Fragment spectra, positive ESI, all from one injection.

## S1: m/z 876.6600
{"mz": [97.101, 99.117, 111.117, 117.091, 125.133, 131.071, 133.086, 134.090, 135.102, 161.117, 175.097, 177.113, 221.139, 225.258, 265.165, 269.284, 313.311, 357.337], "int": [0.07, 0.02, 0.06, 0.15, 0.02, 0.07, 1.00, 0.03, 0.03, 0.03, 0.05, 0.37, 0.05, 0.02, 0.02, 0.02, 0.04, 0.02], "ion": ["C7H13+", "", "C8H15+", "C6H13O2+", "", "C6H11O3+", "C6H13O3+", "", "", "", "C8H15O4+", "C8H17O4+", "C10H21O5+", "", "", "", "C20H41O2+", ""]}
Result: C44H94NO15+; most likely C44H90O15 as [M+NH4]+. No structure assigned. Likely class: Organooxygen compounds. Confidence 0.84. tR 9.3 min.
Candidates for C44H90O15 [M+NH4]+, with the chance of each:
  CCCCCCCCCCCCCCCCOCCOCCOCCOCCOCCOCCOCCOCCOCCOCCOCCOCCOCCOCCO, p=0.48
  none of these, p=0.52

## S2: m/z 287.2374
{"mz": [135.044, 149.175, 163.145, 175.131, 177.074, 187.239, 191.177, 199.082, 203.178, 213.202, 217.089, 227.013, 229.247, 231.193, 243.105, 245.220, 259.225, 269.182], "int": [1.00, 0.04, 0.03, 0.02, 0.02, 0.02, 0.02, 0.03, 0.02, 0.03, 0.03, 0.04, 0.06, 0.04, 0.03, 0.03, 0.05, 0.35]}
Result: Composition C20H31O+; not identified further. A better scan would help confirm this. tR 9.3 min.

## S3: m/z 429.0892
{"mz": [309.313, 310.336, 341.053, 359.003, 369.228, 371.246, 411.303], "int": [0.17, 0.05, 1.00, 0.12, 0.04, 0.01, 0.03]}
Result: Likely siloxane background ion. A better scan would help confirm this. Confidence 0.93. tR 9.4 min.

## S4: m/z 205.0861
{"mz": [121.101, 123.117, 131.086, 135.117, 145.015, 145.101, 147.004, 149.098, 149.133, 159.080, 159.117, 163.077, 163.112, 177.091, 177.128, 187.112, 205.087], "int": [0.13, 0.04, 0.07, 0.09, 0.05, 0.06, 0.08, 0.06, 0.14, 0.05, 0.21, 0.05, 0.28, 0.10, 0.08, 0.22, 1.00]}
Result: Best ion formula, uncertain: C12H13O3+. A better scan would help confirm this. tR 9.4 min.

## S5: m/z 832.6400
{"mz": [97.101, 99.117, 111.117, 117.091, 125.133, 131.071, 133.086, 135.102, 161.118, 175.097, 177.112, 221.139, 225.258, 265.165, 269.285, 313.311, 357.337, 832.637], "int": [0.08, 0.02, 0.05, 0.15, 0.03, 0.07, 1.00, 0.02, 0.03, 0.05, 0.34, 0.07, 0.02, 0.02, 0.03, 0.05, 0.03, 0.02], "ion": ["C7H13+", "", "C8H15+", "C6H13O2+", "", "C6H11O3+", "C6H13O3+", "", "", "C8H15O4+", "C8H17O4+", "C10H21O5+", "", "", "", "C20H41O2+", "", "precursor"]}
Result: Tentatively CCCCCCCCCCCCCCCCOCCOCCOCCOCCOCCOCCOCCOCCOCCOCCOCCOCCOCCO or a related isomer (C42H86O14, [M+NH4]+). Likely class: Organooxygen compounds. Confidence 0.56. tR 9.4 min.
Candidates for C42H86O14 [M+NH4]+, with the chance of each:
  CCCCCCCCCCCCCCCCOCCOCCOCCOCCOCCOCCOCCOCCOCCOCCOCCOCCOCCO, p=0.56
  none of these, p=0.44

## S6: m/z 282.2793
{"mz": [95.086, 97.101, 100.076, 109.101, 111.081, 111.117, 114.092, 121.101, 125.096, 128.107, 135.117, 139.112, 142.123, 149.133, 163.149, 247.243, 265.253, 282.280], "int": [0.14, 0.23, 0.10, 0.12, 0.09, 0.16, 0.17, 0.13, 0.09, 0.14, 0.21, 0.08, 0.10, 0.17, 0.11, 0.46, 0.37, 1.00], "ion": ["C7H11+", "C7H13+", "C5H10NO+", "C8H13+", "C7H11O+", "C8H15+", "C6H12NO+", "C9H13+", "C8H13O+", "C7H14NO+", "C10H15+", "C9H15O+", "C8H16NO+", "C11H17+", "", "C18H31+ (loss of H2O + NH3)", "C18H33O+ (loss of NH3)", "precursor"]}
Result: A weak lead: FA 18:1 amide, C18H35NO, [M+H]+. Confidence 0.53. tR 9.4 min.

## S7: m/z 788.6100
{"mz": [97.101, 99.117, 111.117, 117.091, 125.133, 131.071, 133.086, 135.102, 161.118, 175.097, 177.112, 221.139, 225.259, 265.165, 269.284, 313.311, 357.338, 788.610], "int": [0.08, 0.02, 0.05, 0.14, 0.02, 0.06, 1.00, 0.02, 0.02, 0.04, 0.36, 0.06, 0.02, 0.02, 0.03, 0.05, 0.02, 0.02], "ion": ["C7H13+", "", "C8H15+", "C6H13O2+", "", "C6H11O3+", "C6H13O3+", "", "", "C8H15O4+", "C8H17O4+", "C10H21O5+", "", "", "", "C20H41O2+", "", "precursor"]}
Result: Tentatively CCCCCCCCCCCCCCCCOCCOCCOCCOCCOCCOCCOCCOCCOCCOCCOCCOCCO or a related isomer (C40H82O13, [M+NH4]+). Likely class: Organooxygen compounds. Confidence 0.58. tR 9.6 min.
Candidates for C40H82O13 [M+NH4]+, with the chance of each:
  CCCCCCCCCCCCCCCCOCCOCCOCCOCCOCCOCCOCCOCCOCCOCCOCCOCCO, p=0.58
  CCCCCCCCC(CCCCCC)COCCOCCOCCOCCOCCOCCOCCOCCOCCOCCOCCOCCO, p=0.04
  none of these, p=0.38

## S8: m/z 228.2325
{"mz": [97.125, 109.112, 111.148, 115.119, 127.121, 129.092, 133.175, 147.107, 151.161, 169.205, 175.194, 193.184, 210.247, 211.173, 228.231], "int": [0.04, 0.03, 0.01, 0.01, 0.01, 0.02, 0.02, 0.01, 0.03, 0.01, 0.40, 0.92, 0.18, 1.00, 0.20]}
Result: Composition C14H30NO+; not identified further. A better scan would help confirm this. tR 9.6 min.

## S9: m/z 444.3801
{"mz": [237.190, 274.336, 282.933, 285.293, 295.077, 323.261, 342.277, 343.036, 370.348, 385.165, 386.378, 391.280, 403.004, 408.260, 425.924, 426.712, 427.380, 435.907], "int": [0.03, 0.02, 0.02, 0.02, 0.02, 0.02, 1.00, 0.04, 0.03, 0.02, 0.03, 0.02, 0.02, 0.02, 0.03, 0.05, 0.25, 0.02], "ion": ["", "", "", "", "", "", "C18H36N3O3+", "", "", "", "", "", "", "", "", "", "", ""]}
Result: Best ion formula, uncertain: C24H50N3O4+. A better scan would help confirm this. Confidence 0.69. tR 9.7 min.

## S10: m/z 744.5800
{"mz": [97.101, 111.117, 117.091, 125.133, 131.071, 133.086, 135.102, 161.118, 175.097, 177.112, 221.139, 225.258, 269.284, 313.311, 357.337, 503.307, 727.559, 744.585], "int": [0.07, 0.05, 0.13, 0.02, 0.05, 1.00, 0.02, 0.02, 0.04, 0.36, 0.06, 0.02, 0.03, 0.06, 0.03, 0.02, 0.02, 0.03], "ion": ["C7H13+", "C8H15+", "C6H13O2+", "", "C6H11O3+", "C6H13O3+", "", "", "", "C8H17O4+", "C10H21O5+", "", "", "C20H41O2+", "", "", "", "precursor"]}
Result: Tentatively CCCCCCCCCCCCCCCCOCCOCCOCCOCCOCCOCCOCCOCCOCCOCCOCCO or a related isomer (C38H78O12, [M+NH4]+). Likely class: Organooxygen compounds. Confidence 0.62. tR 9.7 min.
Candidates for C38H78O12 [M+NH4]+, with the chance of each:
  CCCCCCCCCCCCCCCCOCCOCCOCCOCCOCCOCCOCCOCCOCCOCCOCCO, p=0.62
  none of these, p=0.38

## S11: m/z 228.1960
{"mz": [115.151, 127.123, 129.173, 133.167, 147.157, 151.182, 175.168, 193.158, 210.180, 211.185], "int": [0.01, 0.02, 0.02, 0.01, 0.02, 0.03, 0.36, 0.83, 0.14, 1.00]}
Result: Composition C13H26NO2+; not identified further. A better scan would help confirm this. tR 9.7 min.

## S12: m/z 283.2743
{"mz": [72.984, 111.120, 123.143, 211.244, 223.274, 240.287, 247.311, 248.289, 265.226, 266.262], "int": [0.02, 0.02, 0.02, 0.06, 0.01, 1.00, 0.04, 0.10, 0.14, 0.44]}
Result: Best ion formula, uncertain: C17H35N2O+. A better scan would help confirm this. Much of the strong signal is not assigned to this ion. tR 9.8 min.

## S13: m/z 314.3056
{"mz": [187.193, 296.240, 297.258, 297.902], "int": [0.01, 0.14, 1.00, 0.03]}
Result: Composition C19H40NO2+; not identified further. Much of the strong signal is not assigned to this ion. tR 9.8 min.

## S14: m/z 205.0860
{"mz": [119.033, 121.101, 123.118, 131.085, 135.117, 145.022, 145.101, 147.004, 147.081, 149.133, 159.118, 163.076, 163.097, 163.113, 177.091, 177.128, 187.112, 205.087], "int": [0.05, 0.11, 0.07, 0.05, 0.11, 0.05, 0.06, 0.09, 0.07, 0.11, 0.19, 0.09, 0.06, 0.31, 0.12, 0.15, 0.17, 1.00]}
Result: Best ion formula, uncertain: C12H13O3+. A better scan would help confirm this. tR 9.8 min.

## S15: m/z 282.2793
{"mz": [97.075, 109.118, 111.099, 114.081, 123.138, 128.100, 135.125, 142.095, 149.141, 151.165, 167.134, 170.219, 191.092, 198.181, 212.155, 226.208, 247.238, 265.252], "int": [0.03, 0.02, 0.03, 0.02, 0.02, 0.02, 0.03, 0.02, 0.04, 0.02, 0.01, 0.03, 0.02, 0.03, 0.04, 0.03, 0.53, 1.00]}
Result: Best ion formula, uncertain: C18H36NO+. tR 9.8 min.

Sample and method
Instrument: LTQ Velos ETD
Run type: pooled QC
Method: LC-MS/MS lipidomics, positive mode
Data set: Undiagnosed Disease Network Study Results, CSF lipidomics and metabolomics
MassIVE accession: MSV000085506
